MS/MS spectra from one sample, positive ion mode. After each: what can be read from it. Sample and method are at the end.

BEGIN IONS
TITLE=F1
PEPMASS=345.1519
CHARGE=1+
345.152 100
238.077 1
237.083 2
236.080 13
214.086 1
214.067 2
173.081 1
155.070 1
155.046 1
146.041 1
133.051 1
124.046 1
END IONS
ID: Composition C14H26NaO8+; not identified further. Another ion of the same compound would help confirm this. Retention 141 s.

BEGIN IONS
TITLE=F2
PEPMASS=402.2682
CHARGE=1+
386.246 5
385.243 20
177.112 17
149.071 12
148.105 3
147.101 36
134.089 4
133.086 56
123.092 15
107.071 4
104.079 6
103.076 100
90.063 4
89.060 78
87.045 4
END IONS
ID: [M+NH4]+ of C17H36O9, probably COCCOCCOCCOCCOCCOCCOCCOCCO. (p = 0.77). Retention 143 s.
Fragment ions: 89.060 C4H9O2+; 103.076 C5H11O2+ from *CCOCCOC; 133.086 C6H13O3+; 147.101 C7H15O3+ from *CCOCCOCCOC; 177.112 C8H17O4+; 385.243 C17H37O9+ (NH3 lost)
Chance of each structure for C17H36O9 [M+NH4]+: 77% COCCOCCOCCOCCOCCOCCOCCOCCO; 23% other

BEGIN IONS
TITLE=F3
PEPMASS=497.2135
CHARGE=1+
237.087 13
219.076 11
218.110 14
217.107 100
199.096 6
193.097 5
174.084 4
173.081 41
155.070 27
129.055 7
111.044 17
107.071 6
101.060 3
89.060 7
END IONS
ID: Reads as magnesium adduct ion (MgC17H37N4O9S+). A better scan would help confirm this. (p = 0.80). Retention 143 s.

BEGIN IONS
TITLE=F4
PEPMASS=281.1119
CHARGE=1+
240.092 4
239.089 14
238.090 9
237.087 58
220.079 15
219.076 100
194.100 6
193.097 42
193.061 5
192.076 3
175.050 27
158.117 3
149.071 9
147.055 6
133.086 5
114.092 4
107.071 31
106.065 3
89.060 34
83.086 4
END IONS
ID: Fragments with one fitting formula: 107.071 C4H11O3+, 89.060 C4H9O2+. Often a marker: 89.060 (polyethylene glycol unit); isomers are possible. Retention 145 s.

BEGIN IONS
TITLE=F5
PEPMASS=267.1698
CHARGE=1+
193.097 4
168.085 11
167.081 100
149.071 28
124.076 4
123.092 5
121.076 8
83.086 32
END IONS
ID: Tentative composition C14H23N2O3+. (p = 0.86). Retention 147 s.
Fragment ions: 83.086 C6H11+; 121.076 C7H9N2+; 123.092 C7H11N2+; 149.071 C8H9N2O+; 167.081 C8H11N2O2+; 193.097 C10H13N2O2+ (C4H10O lost)

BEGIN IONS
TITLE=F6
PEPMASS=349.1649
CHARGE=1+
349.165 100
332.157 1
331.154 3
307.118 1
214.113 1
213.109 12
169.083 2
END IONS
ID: Precursor loses H2O to 331.154. Retention 147 s.

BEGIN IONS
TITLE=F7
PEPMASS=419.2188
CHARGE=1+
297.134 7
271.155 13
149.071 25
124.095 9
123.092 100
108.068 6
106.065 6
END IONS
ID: Tentatively Cc1ccc(NC(=O)NC(C)c2ccccn2)cc1NC(=O)NC(C)c1ccccn1 or a related isomer (C23H26N6O2, [M+H]+). Class: Benzene and substituted derivatives. (p = 0.51). Retention 149 s.
Fragment ions: 106.065 C7H8N+; 123.092 C7H11N2+; 149.071 C8H9N2O+; 271.155 C15H19N4O+; 297.134 C16H17N4O2+

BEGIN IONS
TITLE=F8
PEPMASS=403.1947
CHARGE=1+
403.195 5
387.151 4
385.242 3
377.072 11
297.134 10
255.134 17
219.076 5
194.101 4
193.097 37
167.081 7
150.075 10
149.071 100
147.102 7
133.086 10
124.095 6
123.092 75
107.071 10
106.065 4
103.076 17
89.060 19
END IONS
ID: Fragments with one fitting formula: 107.071 C4H11O3+, 89.060 C4H9O2+. Often a marker: 89.060 (polyethylene glycol unit); isomers are possible. Retention 150 s.

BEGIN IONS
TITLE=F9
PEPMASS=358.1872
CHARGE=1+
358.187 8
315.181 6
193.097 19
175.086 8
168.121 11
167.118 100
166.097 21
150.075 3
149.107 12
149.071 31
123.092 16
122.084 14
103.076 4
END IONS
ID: Ion C18H24N5O3+, likely [M+H]+ of C18H23N5O3; structure open. (p = 0.86). Retention 150 s.
Fragment ions: 123.092 C7H11N2+; 149.071 C8H9N2O+; 149.107 C9H13N2+; 166.097 C8H12N3O+; 167.118 C9H15N2O+; 175.086 C10H11N2O+; 193.097 C10H13N2O2+; 315.181 C17H23N4O2+ (HNCO lost); 358.187 C18H24N5O3+ (precursor)

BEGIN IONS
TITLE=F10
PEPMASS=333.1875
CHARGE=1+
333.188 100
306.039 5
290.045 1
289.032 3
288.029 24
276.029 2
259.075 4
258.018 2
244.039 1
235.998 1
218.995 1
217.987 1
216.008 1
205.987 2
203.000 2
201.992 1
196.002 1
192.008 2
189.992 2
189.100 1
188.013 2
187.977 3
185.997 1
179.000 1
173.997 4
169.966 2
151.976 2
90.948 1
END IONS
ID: Composition C14H30NaO7+; not identified further. Another ion of the same compound would help confirm this. Retention 151 s.

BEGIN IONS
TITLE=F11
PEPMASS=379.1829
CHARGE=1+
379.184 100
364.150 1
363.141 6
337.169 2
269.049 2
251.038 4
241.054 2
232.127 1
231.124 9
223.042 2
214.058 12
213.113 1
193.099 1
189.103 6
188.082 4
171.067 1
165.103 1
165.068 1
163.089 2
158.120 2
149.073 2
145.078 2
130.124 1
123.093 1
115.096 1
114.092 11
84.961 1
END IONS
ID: Tentative composition C17H28N2NaO6+. Another ion of the same compound would help confirm this. (p = 0.79). Retention 151 s.
Fragment ions: 114.092 C6H12NO+; 123.093 C7H11N2+; 130.124 C7H16NO+; 145.078 C9H9N2+; 149.073 C8H9N2O+; 165.103 C9H13N2O+; 171.067 C8H11O4+; 189.103 C11H13N2O+; 213.113 C11H17O4+; 231.124 C11H19O5+; 379.184 C17H28N2NaO6+ (precursor)

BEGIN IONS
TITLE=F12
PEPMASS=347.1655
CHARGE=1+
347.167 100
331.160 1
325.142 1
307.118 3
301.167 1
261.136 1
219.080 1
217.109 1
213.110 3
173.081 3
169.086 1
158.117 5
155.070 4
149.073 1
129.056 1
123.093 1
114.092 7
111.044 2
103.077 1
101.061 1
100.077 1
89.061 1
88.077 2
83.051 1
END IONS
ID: Tentative composition C14H28NaO8+. Another ion of the same compound would help confirm this. Retention 151 s.

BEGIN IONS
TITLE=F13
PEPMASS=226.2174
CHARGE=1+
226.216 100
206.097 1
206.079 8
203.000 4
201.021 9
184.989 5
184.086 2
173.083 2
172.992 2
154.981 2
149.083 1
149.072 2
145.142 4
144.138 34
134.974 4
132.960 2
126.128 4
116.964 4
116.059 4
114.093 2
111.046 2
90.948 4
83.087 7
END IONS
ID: Ion C14H28NO+, likely [M+H]+ of C14H27NO; structure open. Retention 152 s.

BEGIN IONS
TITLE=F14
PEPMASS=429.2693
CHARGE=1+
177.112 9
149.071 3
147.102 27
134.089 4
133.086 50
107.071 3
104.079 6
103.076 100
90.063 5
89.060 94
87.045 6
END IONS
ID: [M+H]+ of C19H40O10, probably nonaethylene glycol monomethyl ether, COCCOCCOCCOCCOCCOCCOCCOCCOCCO. (p = 0.76). Retention 152 s.
Fragment ions: 87.045 C4H7O2+; 89.060 C4H9O2+; 103.076 C5H11O2+ from *CCOCCOC; 133.086 C6H13O3+; 147.102 C7H15O3+ from *CCOCCOCCOC; 177.112 C8H17O4+
Chance of each structure for C19H40O10 [M+H]+: 76% nonaethylene glycol monomethyl ether, COCCOCCOCCOCCOCCOCCOCCOCCOCCO; 24% other

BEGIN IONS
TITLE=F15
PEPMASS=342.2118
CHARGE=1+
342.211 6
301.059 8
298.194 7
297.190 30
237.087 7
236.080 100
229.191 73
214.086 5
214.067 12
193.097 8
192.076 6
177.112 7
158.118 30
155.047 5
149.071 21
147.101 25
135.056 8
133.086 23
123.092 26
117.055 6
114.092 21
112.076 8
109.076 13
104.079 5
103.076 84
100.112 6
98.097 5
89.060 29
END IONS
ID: Tentative composition C14H32NO8+. A better scan would help confirm this. Retention 153 s.

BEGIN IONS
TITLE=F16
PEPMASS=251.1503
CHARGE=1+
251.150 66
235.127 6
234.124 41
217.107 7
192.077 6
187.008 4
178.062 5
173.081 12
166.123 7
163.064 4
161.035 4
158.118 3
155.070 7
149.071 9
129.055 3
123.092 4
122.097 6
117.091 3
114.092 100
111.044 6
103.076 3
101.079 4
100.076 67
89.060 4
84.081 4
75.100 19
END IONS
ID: Ion C12H19N4O2+, likely [M+H]+ of C12H18N4O2; structure open. (p = 0.84). Retention 154 s.
Fragment ions: 100.076 C5H10NO+; 111.044 C6H7O2+; 114.092 C6H12NO+; 122.097 C8H12N+; 123.092 C7H11N2+; 149.071 C8H9N2O+; 166.123 C10H16NO+ (C2H3N3O lost); 178.062 C8H8N3O2+ (C4H11N lost); 192.077 C9H10N3O2+ (C3H9N lost); 234.124 C12H16N3O2+ (NH3 lost); 251.150 C12H19N4O2+ (precursor)

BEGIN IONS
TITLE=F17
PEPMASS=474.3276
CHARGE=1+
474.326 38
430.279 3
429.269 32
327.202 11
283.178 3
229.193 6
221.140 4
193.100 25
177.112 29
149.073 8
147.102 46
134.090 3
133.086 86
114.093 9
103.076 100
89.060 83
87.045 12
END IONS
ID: Ion C21H48NO10+, likely [M+NH4]+ of C21H44O10; structure open. Class: Organooxygen compounds. A better scan would help confirm this. (p = 0.91). Retention 154 s.
Fragment ions: 87.045 C4H7O2+; 89.060 C4H9O2+; 103.076 C5H11O2+; 133.086 C6H13O3+; 147.102 C7H15O3+; 177.112 C8H17O4+; 193.100 C15H13+; 327.202 C14H31O8+; 429.269 C19H41O10+ (C2H7N lost); 474.326 C21H48NO10+ (precursor)

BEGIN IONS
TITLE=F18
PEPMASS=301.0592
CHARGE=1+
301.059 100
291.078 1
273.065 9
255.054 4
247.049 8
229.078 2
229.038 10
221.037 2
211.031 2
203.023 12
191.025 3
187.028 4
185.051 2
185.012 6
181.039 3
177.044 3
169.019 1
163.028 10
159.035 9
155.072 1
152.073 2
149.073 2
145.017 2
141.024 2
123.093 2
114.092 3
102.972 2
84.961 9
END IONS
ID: Likely metal adduct ion. (p = 0.79). Retention 155 s.

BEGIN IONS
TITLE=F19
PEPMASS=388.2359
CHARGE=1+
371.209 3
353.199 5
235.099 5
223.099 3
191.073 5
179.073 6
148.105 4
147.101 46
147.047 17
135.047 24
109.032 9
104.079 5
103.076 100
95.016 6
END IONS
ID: Tentative composition C20H30N5O3+. Another ion of the same compound would help confirm this. (p = 0.54). Retention 155 s.
Fragment ions: 103.076 C5H11O2+; 147.101 C7H15O3+; 353.199 C20H25N4O2+ (H2O + NH3 lost)

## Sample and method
Source: Homo sapiens
Instrument: Q Exactive
Preparation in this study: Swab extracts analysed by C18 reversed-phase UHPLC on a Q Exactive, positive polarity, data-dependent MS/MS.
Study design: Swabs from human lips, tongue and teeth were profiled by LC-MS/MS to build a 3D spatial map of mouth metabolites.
Method: C18 RP-UHPLC, Q Exactive, positive mode
Material: mouth swab
Project: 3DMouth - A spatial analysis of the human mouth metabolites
